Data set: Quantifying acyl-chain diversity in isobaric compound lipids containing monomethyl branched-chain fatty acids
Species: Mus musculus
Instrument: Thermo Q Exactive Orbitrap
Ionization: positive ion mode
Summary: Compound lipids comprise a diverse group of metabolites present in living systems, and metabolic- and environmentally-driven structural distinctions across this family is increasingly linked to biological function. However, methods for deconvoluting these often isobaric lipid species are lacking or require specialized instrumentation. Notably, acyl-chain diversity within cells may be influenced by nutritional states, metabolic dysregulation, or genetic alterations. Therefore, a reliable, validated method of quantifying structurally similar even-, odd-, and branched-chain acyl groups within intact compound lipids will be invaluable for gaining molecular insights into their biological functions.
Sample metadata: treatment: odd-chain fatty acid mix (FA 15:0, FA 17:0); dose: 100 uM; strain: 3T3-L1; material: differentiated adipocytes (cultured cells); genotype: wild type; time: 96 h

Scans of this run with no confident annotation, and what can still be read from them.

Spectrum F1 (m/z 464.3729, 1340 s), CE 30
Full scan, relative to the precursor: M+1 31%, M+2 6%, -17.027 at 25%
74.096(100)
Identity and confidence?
Ion formula probably C28H50NO4+.
Peaks:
  m/z 74.096 C4H12N+

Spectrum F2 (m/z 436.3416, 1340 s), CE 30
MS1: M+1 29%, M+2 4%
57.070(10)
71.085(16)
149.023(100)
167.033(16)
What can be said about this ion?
C26H46NO4+; most likely C26H42O4 as [M+NH4]+. No structure assigned. Class: Benzene and substituted derivatives.
Chance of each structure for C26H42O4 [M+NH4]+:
  Dinonyl phthalate, CCCCCCCCCOC(=O)c1ccccc1C(=O)OCCCCCCCCC (11%)
  Octyl decyl phthalate, CCCCCCCCCCOC(=O)c1ccccc1C(=O)OCCCCCCCC (5%)
  1-O-heptyl 2-O-undecyl benzene-1,2-dicarboxylate, CCCCCCCCCCCOC(=O)c1ccccc1C(=O)OCCCCCCC (4%)
  bis(2-ethylheptyl) benzene-1,2-dicarboxylate, CCCCCC(CC)COC(=O)c1ccccc1C(=O)OCC(CC)CCCCC (3%)
  something else (77%)
Peaks:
  m/z 167.033 C8H7O4+
  m/z 149.023 C8H5O3+
  m/z 71.085 C5H11+
  m/z 57.070 C4H9+

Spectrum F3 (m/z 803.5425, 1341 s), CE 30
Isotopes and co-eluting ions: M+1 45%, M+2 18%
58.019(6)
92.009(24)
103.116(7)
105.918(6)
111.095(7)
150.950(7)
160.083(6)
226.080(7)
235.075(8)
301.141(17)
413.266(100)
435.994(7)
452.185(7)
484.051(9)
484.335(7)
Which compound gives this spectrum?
Ion formula probably C48H76NaO8+.
Peaks:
  m/z 413.266 C24H38NaO4+
  m/z 301.141 C16H22NaO4+
  m/z 235.075 C16H11O2+

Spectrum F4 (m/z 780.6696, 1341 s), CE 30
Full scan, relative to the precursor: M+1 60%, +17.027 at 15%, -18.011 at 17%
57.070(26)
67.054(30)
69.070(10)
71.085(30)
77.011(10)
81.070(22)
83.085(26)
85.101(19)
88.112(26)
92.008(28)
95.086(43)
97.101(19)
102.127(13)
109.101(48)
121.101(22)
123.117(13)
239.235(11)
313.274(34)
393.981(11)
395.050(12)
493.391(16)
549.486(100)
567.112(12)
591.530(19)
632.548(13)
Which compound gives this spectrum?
Ion formula probably C47H90NO7+. Another ion of the same compound would help confirm this.
Peaks:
  m/z 549.486 C35H65O4+
  m/z 313.274 C19H37O3+
  m/z 123.117 C9H15+
  m/z 121.101 C9H13+
  m/z 109.101 C8H13+
  m/z 102.127 C6H16N+
  m/z 97.101 C7H13+
  m/z 95.086 C7H11+
  m/z 88.112 C5H14N+
  m/z 85.101 C6H13+
  m/z 83.085 C6H11+
  m/z 81.070 C6H9+
  m/z 71.085 C5H11+
  m/z 69.070 C5H9+
  m/z 67.054 C5H7+
  m/z 57.070 C4H9+

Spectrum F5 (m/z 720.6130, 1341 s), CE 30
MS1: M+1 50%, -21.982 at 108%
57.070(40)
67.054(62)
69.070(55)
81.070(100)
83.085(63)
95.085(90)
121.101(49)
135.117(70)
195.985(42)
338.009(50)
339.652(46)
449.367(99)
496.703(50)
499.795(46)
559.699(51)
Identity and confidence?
Ion formula probably C44H82NO6+.
Peaks:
  m/z 135.117 C10H15+
  m/z 121.101 C9H13+
  m/z 95.085 C7H11+
  m/z 83.085 C6H11+
  m/z 81.070 C6H9+
  m/z 69.070 C5H9+
  m/z 67.054 C5H7+
  m/z 57.070 C4H9+

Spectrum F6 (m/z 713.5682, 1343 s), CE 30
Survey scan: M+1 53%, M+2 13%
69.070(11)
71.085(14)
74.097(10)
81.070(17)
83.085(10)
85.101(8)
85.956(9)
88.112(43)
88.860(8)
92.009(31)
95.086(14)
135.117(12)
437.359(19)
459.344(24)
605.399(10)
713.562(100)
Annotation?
Fragments with one fitting formula: 135.117 C10H15+, 95.086 C7H11+, 88.112 C5H14N+, 85.101 C6H13+, 83.085 C6H11+, 81.070 C6H9+, 74.097 C4H12N+, 71.085 C5H11+, 69.070 C5H9+.

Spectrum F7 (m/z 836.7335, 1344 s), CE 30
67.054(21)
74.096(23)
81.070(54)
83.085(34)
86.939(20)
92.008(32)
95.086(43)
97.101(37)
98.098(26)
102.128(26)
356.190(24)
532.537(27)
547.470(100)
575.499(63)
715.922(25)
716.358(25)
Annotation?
Ion formula probably C51H98NO7+. Class: Glycerolipids. A better scan would help confirm this. The spectrum may be mixed.
Peaks:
  m/z 547.470 C35H63O4+
  m/z 97.101 C7H13+
  m/z 95.086 C7H11+
  m/z 83.085 C6H11+
  m/z 81.070 C6H9+
  m/z 67.054 C5H7+

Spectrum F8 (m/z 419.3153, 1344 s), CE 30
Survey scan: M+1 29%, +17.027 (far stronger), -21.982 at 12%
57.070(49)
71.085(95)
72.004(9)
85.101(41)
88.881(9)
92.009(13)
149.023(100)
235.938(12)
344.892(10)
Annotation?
C26H43O4+; most likely C26H42O4 as [M+H]+. No structure assigned. Class: Benzene and substituted derivatives.
Chance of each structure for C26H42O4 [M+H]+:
  Diisononyl phthalate, CC(C)CCCCCCOC(=O)c1ccccc1C(=O)OCCCCCCC(C)C (30%)
  Bis(3,5,5-trimethylhexyl) phthalate, CC(CCOC(=O)c1ccccc1C(=O)OCCC(C)CC(C)(C)C)CC(C)(C)C (5%)
  bis(2,4-dimethylheptyl) benzene-1,2-dicarboxylate, CCCC(C)CC(C)COC(=O)c1ccccc1C(=O)OCC(C)CC(C)CCC (3%)
  something else (62%)
Peaks:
  m/z 149.023 C8H5O3+
  m/z 85.101 C6H13+
  m/z 71.085 C5H11+
  m/z 57.070 C4H9+

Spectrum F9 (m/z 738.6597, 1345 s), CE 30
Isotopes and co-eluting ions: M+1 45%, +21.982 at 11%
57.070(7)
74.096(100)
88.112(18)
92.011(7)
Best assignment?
Ion formula probably C45H88NO6+.
Peaks:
  m/z 57.070 C4H9+

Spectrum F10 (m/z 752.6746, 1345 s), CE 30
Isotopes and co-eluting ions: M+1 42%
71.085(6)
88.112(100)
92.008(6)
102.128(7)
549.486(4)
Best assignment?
Ion formula probably C46H90NO6+.
Peaks:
  m/z 549.486 C35H65O4+
  m/z 71.085 C5H11+

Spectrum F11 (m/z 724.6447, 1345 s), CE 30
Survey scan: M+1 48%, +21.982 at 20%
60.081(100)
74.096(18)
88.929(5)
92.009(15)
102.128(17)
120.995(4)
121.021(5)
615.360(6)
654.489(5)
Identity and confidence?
Ion formula probably C44H86NO6+.
Peaks:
  m/z 102.128 C6H16N+
  m/z 74.096 C4H12N+
  m/z 60.081 C3H10N+

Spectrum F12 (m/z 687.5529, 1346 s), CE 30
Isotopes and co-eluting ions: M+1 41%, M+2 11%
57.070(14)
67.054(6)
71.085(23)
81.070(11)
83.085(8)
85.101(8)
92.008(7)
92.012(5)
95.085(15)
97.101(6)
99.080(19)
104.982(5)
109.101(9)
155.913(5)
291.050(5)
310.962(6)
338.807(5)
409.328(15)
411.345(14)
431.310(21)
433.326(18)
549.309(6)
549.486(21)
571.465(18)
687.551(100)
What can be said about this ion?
C41H76NaO6+; most likely C41H76O6 as [M+Na]+. No structure assigned. Class: Glycerolipids.
Peaks:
  m/z 687.551 precursor
  m/z 549.486 C35H65O4+
  m/z 411.345 C25H47O4+
  m/z 409.328 C23H46NaO4+
  m/z 109.101 C8H13+
  m/z 104.982 C2HO5+
  m/z 99.080 C6H11O+
  m/z 97.101 C7H13+
  m/z 95.085 C7H11+
  m/z 85.101 C6H13+
  m/z 83.085 C6H11+
  m/z 81.070 C6H9+
  m/z 71.085 C5H11+
  m/z 67.054 C5H7+
  m/z 57.070 C4H9+

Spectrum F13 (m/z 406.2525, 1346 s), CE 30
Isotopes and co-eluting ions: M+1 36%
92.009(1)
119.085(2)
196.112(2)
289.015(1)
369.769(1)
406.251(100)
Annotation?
Tentatively diAMS, CC(C)(c1ccccc1)c1ccc(Nc2ccc(C(C)(C)c3ccccc3)cc2)cc1 (C30H31N, [M+H]+).
Chance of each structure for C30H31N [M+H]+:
  diAMS, CC(C)(c1ccccc1)c1ccc(Nc2ccc(C(C)(C)c3ccccc3)cc2)cc1 (61%)
  CC(C)(c1ccccc1)c1ccc(Nc2cccc(C(C)(C)c3ccccc3)c2)cc1 (12%)
  3-methyl-N,N-bis(4-methylphenyl)-4-(3-phenylpropyl)aniline, Cc1ccc(N(c2ccc(C)cc2)c2ccc(CCCc3ccccc3)c(C)c2)cc1 (4%)
  CC(C)(c1ccccc1)c1cccc(Nc2cccc(C(C)(C)c3ccccc3)c2)c1 (4%)
  something else (19%)
Peaks:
  m/z 406.251 precursor
  m/z 196.112 C14H14N+
  m/z 119.085 C9H11+

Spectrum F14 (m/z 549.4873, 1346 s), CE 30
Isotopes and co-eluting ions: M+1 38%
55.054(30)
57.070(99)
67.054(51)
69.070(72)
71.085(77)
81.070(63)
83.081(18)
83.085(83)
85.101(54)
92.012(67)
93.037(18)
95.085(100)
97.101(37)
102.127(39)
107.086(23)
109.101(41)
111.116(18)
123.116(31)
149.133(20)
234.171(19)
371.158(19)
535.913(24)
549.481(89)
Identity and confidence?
Fragments with one fitting formula: 149.133 C11H17+, 123.116 C9H15+, 111.116 C8H15+, 109.101 C8H13+, 102.127 C6H16N+, 97.101 C7H13+, 95.085 C7H11+, 85.101 C6H13+, 83.085 C6H11+, 81.070 C6H9+, 71.085 C5H11+, 69.070 C5H9+, 67.054 C5H7+, 57.070 C4H9+, 55.054 C4H7+.

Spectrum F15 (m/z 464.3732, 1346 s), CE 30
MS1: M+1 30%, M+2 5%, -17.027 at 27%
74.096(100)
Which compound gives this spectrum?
Ion formula probably C28H50NO4+.
Peaks:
  m/z 74.096 C4H12N+

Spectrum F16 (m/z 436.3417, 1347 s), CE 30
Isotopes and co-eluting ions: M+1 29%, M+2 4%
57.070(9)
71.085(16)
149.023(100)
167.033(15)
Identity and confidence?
C26H46NO4+; most likely C26H42O4 as [M+NH4]+. No structure assigned. Class: Benzene and substituted derivatives.
Chance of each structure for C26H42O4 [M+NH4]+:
  Dinonyl phthalate, CCCCCCCCCOC(=O)c1ccccc1C(=O)OCCCCCCCCC (11%)
  Octyl decyl phthalate, CCCCCCCCCCOC(=O)c1ccccc1C(=O)OCCCCCCCC (5%)
  1-O-heptyl 2-O-undecyl benzene-1,2-dicarboxylate, CCCCCCCCCCCOC(=O)c1ccccc1C(=O)OCCCCCCC (4%)
  bis(2-ethylheptyl) benzene-1,2-dicarboxylate, CCCCCC(CC)COC(=O)c1ccccc1C(=O)OCC(CC)CCCCC (3%)
  something else (77%)
Peaks:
  m/z 167.033 C8H7O4+
  m/z 149.023 C8H5O3+
  m/z 71.085 C5H11+
  m/z 57.070 C4H9+
